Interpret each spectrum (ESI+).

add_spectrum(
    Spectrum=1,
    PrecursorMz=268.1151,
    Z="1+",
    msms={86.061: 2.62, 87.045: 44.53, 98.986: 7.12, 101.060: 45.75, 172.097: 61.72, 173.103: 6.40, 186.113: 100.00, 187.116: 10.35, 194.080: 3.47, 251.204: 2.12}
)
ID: Ion formula probably C11H19NNaO5+. Another ion of the same compound would help confirm this. Estimated probability 0.73. Observed at 450 s.
Peak assignments: m/z 87.045 C4H7O2+; m/z 101.060 C5H9O2+; m/z 172.097 C8H14NO3+; m/z 186.113 C9H16NO3+

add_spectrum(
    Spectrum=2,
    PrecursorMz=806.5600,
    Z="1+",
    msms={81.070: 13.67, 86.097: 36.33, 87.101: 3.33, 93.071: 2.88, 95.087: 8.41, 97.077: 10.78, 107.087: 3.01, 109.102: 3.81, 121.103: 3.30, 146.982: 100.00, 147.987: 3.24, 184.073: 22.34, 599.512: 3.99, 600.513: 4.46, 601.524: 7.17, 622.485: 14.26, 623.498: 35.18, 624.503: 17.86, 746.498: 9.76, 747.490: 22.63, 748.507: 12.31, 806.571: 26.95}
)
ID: Likely the lipid PC 36:4 (C44H80NO8P, [M+Na]+). The selected precursor is its M+2 isotope peak. Estimated probability 0.76. Observed at 450 s.

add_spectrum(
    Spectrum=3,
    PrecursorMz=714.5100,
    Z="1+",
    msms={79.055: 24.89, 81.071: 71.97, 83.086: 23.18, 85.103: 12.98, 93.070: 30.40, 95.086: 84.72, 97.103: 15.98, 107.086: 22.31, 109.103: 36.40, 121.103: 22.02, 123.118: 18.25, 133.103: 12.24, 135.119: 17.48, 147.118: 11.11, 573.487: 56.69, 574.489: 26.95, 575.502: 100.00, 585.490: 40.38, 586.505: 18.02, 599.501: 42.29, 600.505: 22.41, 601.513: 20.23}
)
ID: The ion is C39H73NO8P+. Likely class: Glycerophospholipids. Estimated probability 0.99. Observed at 451 s.
Peak assignments: m/z 79.055 C6H7+; m/z 81.071 C6H9+; m/z 83.086 C6H11+; m/z 93.070 C7H9+; m/z 95.086 C7H11+; m/z 107.086 C8H11+; m/z 573.487 C37H65O4+; m/z 585.490 C38H65O4+

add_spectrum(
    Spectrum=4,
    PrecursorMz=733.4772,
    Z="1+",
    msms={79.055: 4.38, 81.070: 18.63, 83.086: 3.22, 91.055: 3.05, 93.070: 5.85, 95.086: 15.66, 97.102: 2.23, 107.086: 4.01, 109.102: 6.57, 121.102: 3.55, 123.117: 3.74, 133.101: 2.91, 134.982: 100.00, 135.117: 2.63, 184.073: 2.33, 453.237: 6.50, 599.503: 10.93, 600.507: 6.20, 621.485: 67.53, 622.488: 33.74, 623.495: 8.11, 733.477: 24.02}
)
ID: Tentatively CCCCCC=CCC=CCCCCCCCC(=O)OCC(COP(=O)(O)OC)OC(=O)CCCCCCCC=CCC=CCCCCC or a related isomer (C40H71O8P, [M+Na]+). Estimated probability 0.61. Observed at 451 s.
Peak assignments: m/z 79.055 C6H7+; m/z 81.070 C6H9+; m/z 93.070 C7H9+; m/z 95.086 C7H11+; m/z 107.086 C8H11+; m/z 109.102 C8H13+; m/z 134.982 CH5NaO4P+; m/z 453.237 C22H39NaO6P+; m/z 733.477 C40H71NaO8P+ (precursor)
Candidates for C40H71O8P [M+Na]+, with the chance of each: CCCCCC=CCC=CCCCCCCCC(=O)OCC(COP(=O)(O)OC)OC(=O)CCCCCCCC=CCC=CCCCCC, p=61%; CCC=CCC=CCC=CCCCCCCCCCC(=O)OC(COC(=O)CCCCCCCC=CCCCCCC)COP(=O)(O)OC, p=4%; other, p=35%

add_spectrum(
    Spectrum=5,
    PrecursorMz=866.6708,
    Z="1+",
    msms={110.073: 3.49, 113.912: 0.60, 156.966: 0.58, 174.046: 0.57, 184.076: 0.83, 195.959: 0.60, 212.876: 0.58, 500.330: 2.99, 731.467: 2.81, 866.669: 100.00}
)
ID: Ion formula probably C48H93NNaO10+. A better scan would help confirm this. Observed at 452 s.

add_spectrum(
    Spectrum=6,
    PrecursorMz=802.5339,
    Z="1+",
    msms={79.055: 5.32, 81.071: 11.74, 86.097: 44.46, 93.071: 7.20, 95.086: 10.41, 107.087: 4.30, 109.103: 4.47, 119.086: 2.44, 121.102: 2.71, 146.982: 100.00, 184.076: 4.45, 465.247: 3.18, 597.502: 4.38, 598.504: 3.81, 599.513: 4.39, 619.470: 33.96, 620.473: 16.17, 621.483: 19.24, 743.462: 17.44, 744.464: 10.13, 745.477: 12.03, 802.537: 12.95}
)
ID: Likely the lipid PC 36:5 (C44H78NO8P, [M+Na]+). Another ion of the same compound would help confirm this. Estimated probability 0.84. Observed at 452 s.
Peak assignments: m/z 79.055 C6H7+; m/z 81.071 C6H9+; m/z 86.097 C5H12N+; m/z 95.086 C7H11+; m/z 146.982 C2H5NaO4P+; m/z 184.076 C12H10NO+; m/z 743.462 C41H69NaO8P+; m/z 745.477 C41H71NaO8P+; m/z 802.537 C44H78NNaO8P+ (precursor)

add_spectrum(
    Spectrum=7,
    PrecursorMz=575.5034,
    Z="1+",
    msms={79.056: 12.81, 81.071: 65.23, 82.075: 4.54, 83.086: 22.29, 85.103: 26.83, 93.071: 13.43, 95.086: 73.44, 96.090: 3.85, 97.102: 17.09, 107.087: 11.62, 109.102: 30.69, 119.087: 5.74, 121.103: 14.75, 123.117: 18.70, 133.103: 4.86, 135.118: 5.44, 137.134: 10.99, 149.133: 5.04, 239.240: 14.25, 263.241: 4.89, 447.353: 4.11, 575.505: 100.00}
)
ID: Ion formula probably C37H67O4+. This spectrum alone may not be enough to confirm it. Estimated probability 0.72. Observed at 454 s.
Peak assignments: m/z 81.071 C6H9+; m/z 83.086 C6H11+; m/z 95.086 C7H11+; m/z 97.102 C7H13+; m/z 109.102 C8H13+; m/z 119.087 C9H11+; m/z 121.103 C9H13+; m/z 123.117 C9H15+; m/z 135.118 C10H15+; m/z 149.133 C11H17+; m/z 575.505 C37H67O4+ (precursor)

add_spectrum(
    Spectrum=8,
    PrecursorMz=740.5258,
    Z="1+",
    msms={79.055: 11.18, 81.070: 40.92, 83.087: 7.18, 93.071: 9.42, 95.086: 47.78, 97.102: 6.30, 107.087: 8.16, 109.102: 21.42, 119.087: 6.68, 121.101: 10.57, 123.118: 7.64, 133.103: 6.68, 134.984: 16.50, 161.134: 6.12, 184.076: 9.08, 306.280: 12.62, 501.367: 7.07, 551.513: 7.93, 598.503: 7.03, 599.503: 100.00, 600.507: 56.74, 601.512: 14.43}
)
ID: The ion is C41H75NO8P+. Likely class: Glycerophospholipids. Estimated probability 1.00. Observed at 455 s.
Peak assignments: m/z 79.055 C6H7+; m/z 81.070 C6H9+; m/z 95.086 C7H11+; m/z 97.102 C7H13+; m/z 109.102 C8H13+; m/z 121.101 C9H13+; m/z 161.134 C12H17+; m/z 184.076 C12H10NO+; m/z 306.280 C20H36NO+

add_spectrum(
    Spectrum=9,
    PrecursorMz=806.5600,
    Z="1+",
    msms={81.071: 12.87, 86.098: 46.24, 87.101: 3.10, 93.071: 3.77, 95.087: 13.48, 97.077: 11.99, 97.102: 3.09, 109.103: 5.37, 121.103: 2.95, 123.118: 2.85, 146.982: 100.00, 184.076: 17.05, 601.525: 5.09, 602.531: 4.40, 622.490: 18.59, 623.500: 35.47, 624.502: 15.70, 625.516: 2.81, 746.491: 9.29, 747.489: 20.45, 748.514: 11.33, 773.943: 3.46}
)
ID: Ion formula probably C44H80NNaO8P+. The selected precursor is its M+2 isotope peak. Observed at 456 s.

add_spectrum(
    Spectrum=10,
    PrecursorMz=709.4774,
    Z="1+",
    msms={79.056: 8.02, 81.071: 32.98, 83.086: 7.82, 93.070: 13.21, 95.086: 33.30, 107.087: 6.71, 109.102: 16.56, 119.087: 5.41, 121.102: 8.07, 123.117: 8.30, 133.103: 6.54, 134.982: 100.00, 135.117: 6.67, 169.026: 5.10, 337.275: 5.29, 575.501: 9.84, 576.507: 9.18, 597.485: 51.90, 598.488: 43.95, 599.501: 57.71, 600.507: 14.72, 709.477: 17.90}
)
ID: C38H71NaO8P+; most likely C38H71O8P as [M+Na]+. No structure assigned. Likely class: Glycerophospholipids. Estimated probability 0.94. Observed at 457 s.
Peak assignments: m/z 81.071 C6H9+; m/z 83.086 C6H11+; m/z 93.070 C7H9+; m/z 95.086 C7H11+; m/z 109.102 C8H13+; m/z 121.102 C9H13+; m/z 123.117 C9H15+; m/z 134.982 CH5NaO4P+; m/z 135.117 C10H15+; m/z 337.275 C21H37O3+; m/z 575.501 C35H68NaO4+; m/z 599.501 C37H68NaO4+; m/z 709.477 C38H71NaO8P+ (precursor)
Candidates for C38H71O8P [M+Na]+, with the chance of each: CCCCCC=CCC=CCCCCCCCC(=O)OC(COC(=O)CCCCCCCCCCCCCCC)COP(=O)(O)OC, p=30%; CCCC=CCC=CCCCCCCCC(=O)OC(COC(=O)CCCCCCCCCCCCCCCCC)COP(=O)(O)OC, p=7%; other, p=63%

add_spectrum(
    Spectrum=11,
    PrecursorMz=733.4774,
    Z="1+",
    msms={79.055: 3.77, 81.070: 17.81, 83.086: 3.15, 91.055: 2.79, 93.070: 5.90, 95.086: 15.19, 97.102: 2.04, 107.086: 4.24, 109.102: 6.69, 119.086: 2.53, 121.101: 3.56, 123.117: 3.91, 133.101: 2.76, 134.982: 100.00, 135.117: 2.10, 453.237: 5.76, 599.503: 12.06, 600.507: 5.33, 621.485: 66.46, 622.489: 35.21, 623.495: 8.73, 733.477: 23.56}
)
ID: Tentatively CCCCCC=CCC=CCCCCCCCC(=O)OCC(COP(=O)(O)OC)OC(=O)CCCCCCCC=CCC=CCCCCC or a related isomer (C40H71O8P, [M+Na]+). Estimated probability 0.61. Observed at 457 s.
Peak assignments: m/z 81.070 C6H9+; m/z 93.070 C7H9+; m/z 95.086 C7H11+; m/z 107.086 C8H11+; m/z 109.102 C8H13+; m/z 134.982 CH5NaO4P+; m/z 453.237 C22H39NaO6P+; m/z 733.477 C40H71NaO8P+ (precursor)
Candidates for C40H71O8P [M+Na]+, with the chance of each: CCCCCC=CCC=CCCCCCCCC(=O)OCC(COP(=O)(O)OC)OC(=O)CCCCCCCC=CCC=CCCCCC, p=61%; CCC=CCC=CCC=CCCCCCCCCCC(=O)OC(COC(=O)CCCCCCCC=CCCCCCC)COP(=O)(O)OC, p=4%; other, p=35%

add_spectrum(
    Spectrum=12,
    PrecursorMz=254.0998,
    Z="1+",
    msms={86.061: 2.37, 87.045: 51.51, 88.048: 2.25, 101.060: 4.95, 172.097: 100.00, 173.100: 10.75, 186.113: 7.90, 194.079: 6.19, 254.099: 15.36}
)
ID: Tentatively 2-[acetyl(2-acetyloxyethyl)amino]ethyl acetate, CC(=O)OCCN(CCOC(C)=O)C(C)=O (C10H17NO5, [M+Na]+). Likely class: Carboxylic acids and derivatives. Estimated probability 0.65. Observed at 458 s.
Peak assignments: m/z 87.045 C4H7O2+; m/z 101.060 C5H9O2+; m/z 172.097 C8H14NO3+; m/z 186.113 C9H16NO3+; m/z 194.079 C8H13NNaO3+; m/z 254.099 C10H17NNaO5+ (precursor)
Candidates for C10H17NO5 [M+Na]+, with the chance of each: 2-[acetyl(2-acetyloxyethyl)amino]ethyl acetate, CC(=O)OCCN(CCOC(C)=O)C(C)=O, p=65%; other, p=35%

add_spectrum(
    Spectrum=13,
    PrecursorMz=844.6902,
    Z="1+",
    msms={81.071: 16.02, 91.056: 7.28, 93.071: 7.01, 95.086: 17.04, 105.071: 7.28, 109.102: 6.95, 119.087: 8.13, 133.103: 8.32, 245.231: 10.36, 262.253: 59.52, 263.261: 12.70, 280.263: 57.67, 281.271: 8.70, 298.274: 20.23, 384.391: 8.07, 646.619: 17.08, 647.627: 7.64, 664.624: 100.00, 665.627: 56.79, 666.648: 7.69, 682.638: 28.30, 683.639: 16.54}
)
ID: Tentatively the lipid HexCer 42:1;O4 (C48H93NO10, [M+H]+). Estimated probability 0.61. Observed at 458 s.
Peak assignments: m/z 81.071 C6H9+; m/z 93.071 C7H9+; m/z 95.086 C7H11+; m/z 109.102 C8H13+; m/z 262.253 C18H32N+; m/z 280.263 C18H34NO+; m/z 298.274 C18H36NO2+; m/z 664.624 C42H82NO4+; m/z 665.627 C46H81O2+; m/z 682.638 C42H84NO5+

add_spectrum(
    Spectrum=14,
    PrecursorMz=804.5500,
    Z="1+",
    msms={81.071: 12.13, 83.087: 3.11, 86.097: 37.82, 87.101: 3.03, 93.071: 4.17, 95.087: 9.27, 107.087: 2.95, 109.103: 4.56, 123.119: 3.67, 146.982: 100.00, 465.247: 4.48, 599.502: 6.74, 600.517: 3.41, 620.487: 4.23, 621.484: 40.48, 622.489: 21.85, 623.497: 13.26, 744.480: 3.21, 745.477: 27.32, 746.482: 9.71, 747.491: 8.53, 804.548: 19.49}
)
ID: Tentatively the lipid PC 36:4 (C44H80NO8P, [M+Na]+). Estimated probability 0.59. Observed at 459 s.
Peak assignments: m/z 81.071 C6H9+; m/z 86.097 C5H12N+; m/z 146.982 C2H5NaO4P+; m/z 599.502 C37H68NaO4+; m/z 804.548 C44H80NNaO8P+ (precursor)

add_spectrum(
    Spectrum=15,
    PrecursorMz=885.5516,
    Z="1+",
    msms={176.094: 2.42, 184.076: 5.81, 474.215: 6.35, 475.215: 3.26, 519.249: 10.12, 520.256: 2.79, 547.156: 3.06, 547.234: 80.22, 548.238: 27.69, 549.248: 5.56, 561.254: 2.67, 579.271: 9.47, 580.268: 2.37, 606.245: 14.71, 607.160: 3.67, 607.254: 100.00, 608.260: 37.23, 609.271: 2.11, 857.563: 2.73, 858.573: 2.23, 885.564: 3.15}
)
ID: C55H73N4O6+; most likely C55H72N4O6 as [M+H]+. No structure assigned. Observed at 459 s.

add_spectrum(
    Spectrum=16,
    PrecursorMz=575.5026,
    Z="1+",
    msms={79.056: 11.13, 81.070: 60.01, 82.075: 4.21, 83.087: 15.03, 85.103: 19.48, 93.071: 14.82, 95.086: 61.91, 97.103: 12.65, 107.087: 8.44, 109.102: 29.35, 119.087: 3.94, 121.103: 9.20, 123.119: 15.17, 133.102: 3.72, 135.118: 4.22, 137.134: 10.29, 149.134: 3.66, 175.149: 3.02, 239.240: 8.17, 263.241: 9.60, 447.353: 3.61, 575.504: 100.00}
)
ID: Ion formula probably C37H67O4+. This spectrum alone may not be enough to confirm it. Estimated probability 0.55. Observed at 459 s.
Peak assignments: m/z 81.070 C6H9+; m/z 95.086 C7H11+; m/z 109.102 C8H13+; m/z 119.087 C9H11+; m/z 133.102 C10H13+; m/z 135.118 C10H15+; m/z 149.134 C11H17+; m/z 175.149 C13H19+; m/z 575.504 C37H67O4+ (precursor)

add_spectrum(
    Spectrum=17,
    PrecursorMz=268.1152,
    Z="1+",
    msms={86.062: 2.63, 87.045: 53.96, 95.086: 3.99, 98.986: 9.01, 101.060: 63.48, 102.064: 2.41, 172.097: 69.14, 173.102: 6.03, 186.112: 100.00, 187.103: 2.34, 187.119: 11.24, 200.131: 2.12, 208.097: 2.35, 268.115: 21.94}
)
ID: C11H19NNaO5+; most likely C11H19NO5 as [M+Na]+. No structure assigned. Another ion of the same compound would help confirm this. Estimated probability 0.74. Observed at 460 s.
Peak assignments: m/z 87.045 C4H7O2+; m/z 101.060 C5H9O2+; m/z 172.097 C8H14NO3+; m/z 186.112 C9H16NO3+; m/z 268.115 C11H19NNaO5+ (precursor)

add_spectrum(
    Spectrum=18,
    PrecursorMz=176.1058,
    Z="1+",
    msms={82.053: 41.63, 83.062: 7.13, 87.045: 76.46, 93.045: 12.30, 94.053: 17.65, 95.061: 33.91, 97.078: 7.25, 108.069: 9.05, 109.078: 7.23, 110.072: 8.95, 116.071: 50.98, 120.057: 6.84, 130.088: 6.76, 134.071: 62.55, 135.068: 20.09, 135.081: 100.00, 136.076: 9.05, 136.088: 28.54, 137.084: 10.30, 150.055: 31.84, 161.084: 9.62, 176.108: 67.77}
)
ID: Ion formula probably C11H14NO+. Observed at 461 s.

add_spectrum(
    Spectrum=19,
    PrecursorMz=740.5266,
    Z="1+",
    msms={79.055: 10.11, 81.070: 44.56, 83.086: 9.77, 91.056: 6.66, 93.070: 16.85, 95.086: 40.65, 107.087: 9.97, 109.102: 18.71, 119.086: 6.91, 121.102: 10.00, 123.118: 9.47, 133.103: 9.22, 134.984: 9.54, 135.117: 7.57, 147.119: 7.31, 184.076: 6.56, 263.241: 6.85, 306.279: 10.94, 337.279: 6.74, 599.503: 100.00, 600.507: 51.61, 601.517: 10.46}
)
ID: The ion is C41H75NO8P+. Likely class: Glycerophospholipids. Estimated probability 1.00. Observed at 462 s.
Peak assignments: m/z 79.055 C6H7+; m/z 81.070 C6H9+; m/z 83.086 C6H11+; m/z 93.070 C7H9+; m/z 95.086 C7H11+; m/z 109.102 C8H13+; m/z 119.086 C9H11+; m/z 121.102 C9H13+; m/z 134.984 C3H4O4P+; m/z 135.117 C10H15+; m/z 184.076 C12H10NO+

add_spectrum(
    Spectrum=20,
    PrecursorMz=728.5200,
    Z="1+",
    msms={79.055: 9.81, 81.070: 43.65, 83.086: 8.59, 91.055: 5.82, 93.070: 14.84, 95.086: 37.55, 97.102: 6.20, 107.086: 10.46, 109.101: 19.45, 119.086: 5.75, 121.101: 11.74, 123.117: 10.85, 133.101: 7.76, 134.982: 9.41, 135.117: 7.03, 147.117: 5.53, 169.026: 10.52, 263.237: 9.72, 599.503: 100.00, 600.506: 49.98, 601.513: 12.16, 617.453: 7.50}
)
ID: Likely CCCCCC=CCC=CCCCCCCCC(=O)OCC(COP(=O)(O)OC)OC(=O)CCCCCCCC=CCC=CCCCCC or a close isomer (C40H71O8P, [M+NH4]+). Estimated probability 0.72. Observed at 462 s.
Peak assignments: m/z 79.055 C6H7+; m/z 81.070 C6H9+; m/z 83.086 C6H11+; m/z 91.055 C7H7+; m/z 93.070 C7H9+; m/z 95.086 C7H11+; m/z 97.102 C7H13+; m/z 107.086 C8H11+; m/z 109.101 C8H13+; m/z 119.086 C9H11+; m/z 121.101 C9H13+; m/z 123.117 C9H15+; m/z 133.101 C10H13+; m/z 135.117 C10H15+; m/z 147.117 C11H15+; m/z 169.026 C4H10O5P+; m/z 263.237 C18H31O+; m/z 599.503 C39H67O4+
Candidates for C40H71O8P [M+NH4]+, with the chance of each: CCCCCC=CCC=CCCCCCCCC(=O)OCC(COP(=O)(O)OC)OC(=O)CCCCCCCC=CCC=CCCCCC, p=72%; CCC=CCC=CCC=CCCCCCCCCCC(=O)OC(COC(=O)CCCCCCCC=CCCCCCC)COP(=O)(O)OC, p=3%; other, p=25%

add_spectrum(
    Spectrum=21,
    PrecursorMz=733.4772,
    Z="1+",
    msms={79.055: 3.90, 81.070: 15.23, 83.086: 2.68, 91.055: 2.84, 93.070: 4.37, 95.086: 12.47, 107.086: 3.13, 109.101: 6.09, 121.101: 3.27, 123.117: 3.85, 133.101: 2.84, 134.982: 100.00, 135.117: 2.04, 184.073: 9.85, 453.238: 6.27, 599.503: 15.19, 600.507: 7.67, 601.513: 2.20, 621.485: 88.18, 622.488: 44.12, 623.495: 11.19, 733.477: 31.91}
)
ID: Tentatively CCCCCC=CCC=CCCCCCCCC(=O)OCC(COP(=O)(O)OC)OC(=O)CCCCCCCC=CCC=CCCCCC or a related isomer (C40H71O8P, [M+Na]+). A better scan would help confirm this. Estimated probability 0.57. Observed at 464 s.
Peak assignments: m/z 81.070 C6H9+; m/z 93.070 C7H9+; m/z 95.086 C7H11+; m/z 109.101 C8H13+; m/z 134.982 CH5NaO4P+; m/z 453.238 C22H39NaO6P+; m/z 733.477 C40H71NaO8P+ (precursor)
Candidates for C40H71O8P [M+Na]+, with the chance of each: CCCCCC=CCC=CCCCCCCCC(=O)OCC(COP(=O)(O)OC)OC(=O)CCCCCCCC=CCC=CCCCCC, p=57%; CCC=CCC=CCC=CCCCCCCCCCC(=O)OC(COC(=O)CCCCCCCC=CCCCCCC)COP(=O)(O)OC, p=3%; other, p=40%

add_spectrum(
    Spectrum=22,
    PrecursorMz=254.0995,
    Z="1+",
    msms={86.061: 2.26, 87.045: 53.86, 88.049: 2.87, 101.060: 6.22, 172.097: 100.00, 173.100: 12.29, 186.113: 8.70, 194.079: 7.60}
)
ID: Tentatively 2-[acetyl(2-acetyloxyethyl)amino]ethyl acetate, CC(=O)OCCN(CCOC(C)=O)C(C)=O (C10H17NO5, [M+Na]+). Likely class: Carboxylic acids and derivatives. Estimated probability 0.65. Observed at 464 s.
Peak assignments: m/z 87.045 C4H7O2+; m/z 101.060 C5H9O2+; m/z 172.097 C8H14NO3+; m/z 186.113 C9H16NO3+; m/z 194.079 C8H13NNaO3+
Candidates for C10H17NO5 [M+Na]+, with the chance of each: 2-[acetyl(2-acetyloxyethyl)amino]ethyl acetate, CC(=O)OCCN(CCOC(C)=O)C(C)=O, p=65%; other, p=35%

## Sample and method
Species: Zea mays
Acquired on: Q-Exactive
Study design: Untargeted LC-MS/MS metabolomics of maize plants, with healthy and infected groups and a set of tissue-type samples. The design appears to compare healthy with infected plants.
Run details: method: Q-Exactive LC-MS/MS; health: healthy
Dataset: 3D-Maize I
